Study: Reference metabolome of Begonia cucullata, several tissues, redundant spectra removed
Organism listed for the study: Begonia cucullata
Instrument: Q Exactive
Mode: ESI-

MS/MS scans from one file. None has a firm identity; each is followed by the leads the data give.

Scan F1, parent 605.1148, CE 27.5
57.0345: 12% (C3H5O-), 85.0295: 100% (C4H5O2-), 105.0193: 13% (C3H5O4-), 117.0345: 7% (C8H5O-), 119.0505: 8% (C8H7O-), 129.0195: 8% (C5H5O4-), 145.0296: 31% (C9H5O2-), 147.0301: 45% (C5H7O5-), 161.0243: 5% (C9H5O3-), 163.0401: 11% (C9H7O3-), 191.0193: 5% (C6H7O7-), 267.0498: 5%, 293.0667: 30% (C14H13O7-), 337.0565: 26% (C15H13O9-)
ID: Ion formula probably C27H25O16-. Confidence 0.70.

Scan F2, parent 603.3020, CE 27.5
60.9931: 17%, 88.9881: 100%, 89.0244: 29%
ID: Candidate ion formulas, none certain: C29H47O13-, score 0.87. If C29H47O13-: fragments: 89.0244 C3H5O3-, 88.9881 C2HO4-, 60.9931 CHO3-.

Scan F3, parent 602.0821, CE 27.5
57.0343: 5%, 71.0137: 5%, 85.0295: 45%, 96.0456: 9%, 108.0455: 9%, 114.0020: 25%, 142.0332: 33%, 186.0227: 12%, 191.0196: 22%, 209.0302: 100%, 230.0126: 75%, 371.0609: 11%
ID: Low-mass fragments fit 108.0455 C6H6NO-, 96.0456 C5H6NO-, 85.0295 C4H5O2-, 57.0343 C3H5O-.
